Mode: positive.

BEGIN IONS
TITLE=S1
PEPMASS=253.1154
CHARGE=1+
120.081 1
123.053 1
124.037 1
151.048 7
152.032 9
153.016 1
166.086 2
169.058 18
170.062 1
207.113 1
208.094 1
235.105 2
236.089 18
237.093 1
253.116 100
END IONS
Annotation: Fragment formulas: 236.089 C10H15NNaO4+, 169.058 C5H10N2NaO3+, 152.032 C5H7NNaO3+. [M+Na]+ of C10H18N2O4; probably valerylglutamine, CCCCC(=O)NC(CCC(N)=O)C(=O)O or a near isomer. Likely class: Carboxylic acids and derivatives. RT 53 s.
Chance of each structure for C10H18N2O4 [M+Na]+: 0.33 valerylglutamine, CCCCC(=O)NC(CCC(N)=O)C(=O)O; 0.12 isovalerylglutamine, CC(C)CC(=O)NC(CCC(N)=O)C(=O)O; 0.55 something else

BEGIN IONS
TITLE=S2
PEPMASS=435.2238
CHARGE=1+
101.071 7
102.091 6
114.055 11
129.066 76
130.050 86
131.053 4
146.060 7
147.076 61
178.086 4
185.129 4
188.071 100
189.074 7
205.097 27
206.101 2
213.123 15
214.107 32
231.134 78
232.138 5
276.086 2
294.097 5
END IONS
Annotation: Main product ions: 188.071 C11H10NO2+, 130.050 C5H8NO3+. Tentative composition C21H31N4O6+. RT 59 s.

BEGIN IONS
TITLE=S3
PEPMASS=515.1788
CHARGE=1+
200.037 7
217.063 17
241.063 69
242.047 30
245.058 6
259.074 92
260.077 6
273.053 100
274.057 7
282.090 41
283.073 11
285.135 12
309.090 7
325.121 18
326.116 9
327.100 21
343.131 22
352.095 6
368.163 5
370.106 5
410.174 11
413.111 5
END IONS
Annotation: Tentative formulas, best first: C27H28N2NaO7+ (score 0.14, explains 100%). RT 53 s.

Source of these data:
Source: Streptomyces sp.
Instrument: Q Exactive
Study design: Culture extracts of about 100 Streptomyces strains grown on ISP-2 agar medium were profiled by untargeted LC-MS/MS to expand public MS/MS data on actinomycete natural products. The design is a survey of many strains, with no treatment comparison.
Medium: ISP-2 agar
Time: 14 days
Extract: methanol
Material: culture extract
Method: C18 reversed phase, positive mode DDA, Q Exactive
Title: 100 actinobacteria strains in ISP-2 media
